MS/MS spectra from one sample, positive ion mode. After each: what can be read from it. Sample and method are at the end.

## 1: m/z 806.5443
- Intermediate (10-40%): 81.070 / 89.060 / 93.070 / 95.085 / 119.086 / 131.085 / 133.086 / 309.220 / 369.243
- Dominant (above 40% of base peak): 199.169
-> Ion C38H80NO16+, likely [M+NH4]+ of C38H76O16; structure open. Retention time: 5.9 min.
Peak assignments: 81.070 = C6H9+; 89.060 = C4H9O2+; 93.070 = C7H9+; 95.085 = C7H11+; 119.086 = C9H11+; 131.085 = C10H11+; 199.169 = C12H23O2+; 309.220 = C22H29O+; 369.243 = C24H33O3+
Ranked candidates for C38H76O16 [M+NH4]+: CCCCCCCCCC(=O)OCCOCCOCCOCCOCCOCCOCCOCCOCCOCCOCCOCCOCCOCCO, p=46%; other, p=54%

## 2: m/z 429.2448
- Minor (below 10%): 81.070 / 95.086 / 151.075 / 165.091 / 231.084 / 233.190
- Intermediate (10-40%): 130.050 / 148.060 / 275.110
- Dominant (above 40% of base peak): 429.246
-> [M+Na]+ of C20H38O8; best candidate, uncertain: CCCCCCCCCC(=O)OCCOCCOCCOCCOCC(=O)O. A better scan would help confirm this. Retention time: 5.9 min.
Peak assignments: 81.070 = C6H9+; 95.086 = C7H11+; 151.075 = C9H11O2+; 165.091 = C10H13O2+; 231.084 = C8H16NaO6+ (C12H22O2 lost); 233.190 = C16H25O+ (C4H13NaO7 lost); 275.110 = C10H20NaO7+ (C10H18O lost); 429.246 = C20H38NaO8+ (precursor)
Ranked candidates for C20H38O8 [M+Na]+: CCCCCCCCCC(=O)OCCOCCOCCOCCOCC(=O)O, p=51%; other, p=49%

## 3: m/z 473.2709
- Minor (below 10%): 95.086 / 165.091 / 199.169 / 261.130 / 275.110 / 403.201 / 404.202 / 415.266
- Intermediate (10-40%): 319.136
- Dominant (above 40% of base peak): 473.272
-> [M+Na]+ of C22H42O9; best candidate, uncertain: CCCCCCCCCC(=O)OCCOCCOCCOCCOCCOCC(=O)O. Retention time: 5.9 min.
Peak assignments: 95.086 = C7H11+; 165.091 = C10H13O2+; 199.169 = C12H23O2+; 261.130 = C10H22NaO6+; 275.110 = C10H20NaO7+ (C12H22O2 lost); 319.136 = C12H24NaO8+ (C10H18O lost); 415.266 = C20H40NaO7+ (C2H2O2 lost); 473.272 = C22H42NaO9+ (precursor)
Ranked candidates for C22H42O9 [M+Na]+: CCCCCCCCCC(=O)OCCOCCOCCOCCOCCOCC(=O)O, p=65%; other, p=35%

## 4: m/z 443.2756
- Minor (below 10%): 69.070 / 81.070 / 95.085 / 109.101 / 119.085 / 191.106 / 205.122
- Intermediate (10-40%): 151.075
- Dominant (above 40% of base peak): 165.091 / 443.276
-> Tentative composition C25H40NaO5+. Retention time: 6.0 min.
Peak assignments: 69.070 = C5H9+; 81.070 = C6H9+; 95.085 = C7H11+; 109.101 = C8H13+; 119.085 = C9H11+; 151.075 = C9H11O2+; 165.091 = C10H13O2+; 191.106 = C12H15O2+; 205.122 = C13H17O2+; 443.276 = C25H40NaO5+ (precursor)

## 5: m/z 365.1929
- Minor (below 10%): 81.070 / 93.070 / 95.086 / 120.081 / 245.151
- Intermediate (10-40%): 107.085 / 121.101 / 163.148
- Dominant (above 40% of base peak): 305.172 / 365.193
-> Precursor loses C2H4O2 to 305.172. Small ions: 163.148 C12H19+, 120.081 C8H10N+, 107.085 C8H11+, 95.086 C7H11+, 93.070 C7H9+, 81.070 C6H9+. Ranked ion formulas (unconfirmed): C16H33N2O3S2+ (91% of fragment height). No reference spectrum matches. Retention time: 6.0 min.

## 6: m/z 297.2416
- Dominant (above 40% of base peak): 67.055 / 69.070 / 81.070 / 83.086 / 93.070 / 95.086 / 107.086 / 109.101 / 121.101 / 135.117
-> Tentatively the lipid FA 18:1;O2 (C18H34O4, [M+H-H2O]+). Retention time: 6.0 min.
Peak assignments: 67.055 = C5H7+; 69.070 = C5H9+; 81.070 = C6H9+; 83.086 = C6H11+; 93.070 = C7H9+; 95.086 = C7H11+; 107.086 = C8H11+ (C10H22O3 lost); 109.101 = C8H13+ (C10H20O3 lost); 135.117 = C10H15+ (C8H18O3 lost)

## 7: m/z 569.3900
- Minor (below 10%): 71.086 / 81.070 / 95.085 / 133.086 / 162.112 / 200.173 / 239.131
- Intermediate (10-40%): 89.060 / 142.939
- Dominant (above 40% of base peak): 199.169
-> [M+H]+ of C28H56O11; best candidate, uncertain: CCCCCCCCCC(=O)OCCOCCOCCOCCOCCOCCOCCOCCOCCO. Retention time: 5.9 min.
Peak assignments: 81.070 = C6H9+; 89.060 = C4H9O2+; 95.085 = C7H11+; 199.169 = C12H23O2+
Ranked candidates for C28H56O11 [M+H]+: CCCCCCCCCC(=O)OCCOCCOCCOCCOCCOCCOCCOCCOCCO, p=60%; other, p=40%

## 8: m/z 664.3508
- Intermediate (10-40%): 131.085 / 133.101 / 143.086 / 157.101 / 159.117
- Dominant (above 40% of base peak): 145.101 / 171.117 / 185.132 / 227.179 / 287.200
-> Small ions: 171.117 C13H15+, 159.117 C12H15+, 157.101 C12H13+, 145.101 C11H13+, 143.086 C11H11+, 131.085 C10H11+. Ranked ion formulas (unconfirmed): C31H54NO14+ (100% of fragment height). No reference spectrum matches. Retention time: 6.0 min.

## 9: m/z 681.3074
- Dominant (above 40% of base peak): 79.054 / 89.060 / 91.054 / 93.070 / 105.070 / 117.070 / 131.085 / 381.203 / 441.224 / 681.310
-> Small ions: 131.085 C10H11+, 117.070 C9H9+, 105.070 C8H9+, 93.070 C7H9+, 91.054 C7H7+, 89.060 C4H9O2+, 79.054 C6H7+. Possible markers: 91.054 (benzyl or tropylium), 89.060 (polyethylene glycol unit). Ranked ion formulas (unconfirmed): C29H49N2O16+ (100% of fragment height); C27H54O17P+ (100% of fragment height). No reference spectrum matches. Retention time: 5.9 min.

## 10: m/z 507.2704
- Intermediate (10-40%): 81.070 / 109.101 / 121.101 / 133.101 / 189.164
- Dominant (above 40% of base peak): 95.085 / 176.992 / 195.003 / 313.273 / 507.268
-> Probably LPG 16:0, C22H45O9P, as [M+Na]+. Retention time: 5.9 min.
Peak assignments: 81.070 = C6H9+; 95.085 = C7H11+; 109.101 = C8H13+; 176.992 = C3H7NaO5P+; 189.164 = C14H21+; 195.003 = C3H9NaO6P+; 313.273 = C19H37O3+ (C3H8NaO6P lost); 507.268 = C22H45NaO9P+ (precursor)

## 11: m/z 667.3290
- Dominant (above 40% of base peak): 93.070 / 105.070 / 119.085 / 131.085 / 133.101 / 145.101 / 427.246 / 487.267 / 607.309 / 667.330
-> Ion C32H52NaO13+, likely [M+Na]+ of C32H52O13; structure open. This ion alone may not settle the call. Retention time: 6.0 min.
Peak assignments: 93.070 = C7H9+; 105.070 = C8H9+; 119.085 = C9H11+; 131.085 = C10H11+; 145.101 = C11H13+; 427.246 = C24H36NaO5+; 487.267 = C26H40NaO7+ (C6H12O6 lost); 607.309 = C30H48NaO11+ (C2H4O2 lost); 667.330 = C32H52NaO13+ (precursor)

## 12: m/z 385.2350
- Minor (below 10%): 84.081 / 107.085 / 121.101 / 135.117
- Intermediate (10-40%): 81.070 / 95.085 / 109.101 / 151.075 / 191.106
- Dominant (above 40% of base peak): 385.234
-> Small ions: 135.117 C10H15+, 109.101 C8H13+, 107.085 C8H11+, 95.085 C7H11+, 84.081 C5H10N+, 81.070 C6H9+. Possible markers: 84.081 (lysine or pipecolate immonium). No formula scored well. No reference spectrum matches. Retention time: 6.0 min.

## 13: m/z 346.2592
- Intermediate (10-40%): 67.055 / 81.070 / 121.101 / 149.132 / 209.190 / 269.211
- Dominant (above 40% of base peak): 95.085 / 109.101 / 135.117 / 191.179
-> Ion C18H36NO5+, likely [M+NH4]+ of C18H32O5; structure open. Retention time: 6.0 min.
Peak assignments: 67.055 = C5H7+; 81.070 = C6H9+; 95.085 = C7H11+; 109.101 = C8H13+; 135.117 = C10H15+; 149.132 = C11H17+ (C7H19NO5 lost); 209.190 = C14H25O+ (C4H11NO4 lost); 269.211 = C16H29O3+ (C2H7NO2 lost)

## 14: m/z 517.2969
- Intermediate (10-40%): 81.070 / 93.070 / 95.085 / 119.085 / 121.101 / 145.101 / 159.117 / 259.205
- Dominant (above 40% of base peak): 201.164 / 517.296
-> Tentative composition C24H46NaO10+. Retention time: 6.0 min.
Peak assignments: 81.070 = C6H9+; 93.070 = C7H9+; 95.085 = C7H11+; 119.085 = C9H11+; 145.101 = C11H13+; 159.117 = C12H15+; 201.164 = C15H21+; 259.205 = C18H27O+; 517.296 = C24H46NaO10+ (precursor)
Ranked candidates for C24H46O10 [M+Na]+: CCCCCCCCCC(=O)OCCOCCOCCOCCOCCOCCOCC(=O)O, p=43%; other, p=57%

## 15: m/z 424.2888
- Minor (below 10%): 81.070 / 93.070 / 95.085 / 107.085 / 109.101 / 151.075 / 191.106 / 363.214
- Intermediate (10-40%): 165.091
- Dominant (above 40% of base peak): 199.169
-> [M+NH4]+ of C20H38O8; best candidate, uncertain: CCCCCCCCCC(=O)OCCOCCOCCOCCOCC(=O)O. Retention time: 5.9 min.
Peak assignments: 81.070 = C6H9+; 93.070 = C7H9+; 95.085 = C7H11+; 107.085 = C8H11+; 109.101 = C8H13+; 151.075 = C9H11O2+; 165.091 = C10H13O2+; 191.106 = C12H15O2+; 199.169 = C12H23O2+
Ranked candidates for C20H38O8 [M+NH4]+: CCCCCCCCCC(=O)OCCOCCOCCOCCOCC(=O)O, p=60%; other, p=40%

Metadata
Source: Homo sapiens
Instrument: Q Exactive
Study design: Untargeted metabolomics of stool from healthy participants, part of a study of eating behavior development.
Extract: ethanol-water (9:1)
Material: stool
Method: C18 RP-UHPLC, Q Exactive, positive mode
Clinical group: healthy
Data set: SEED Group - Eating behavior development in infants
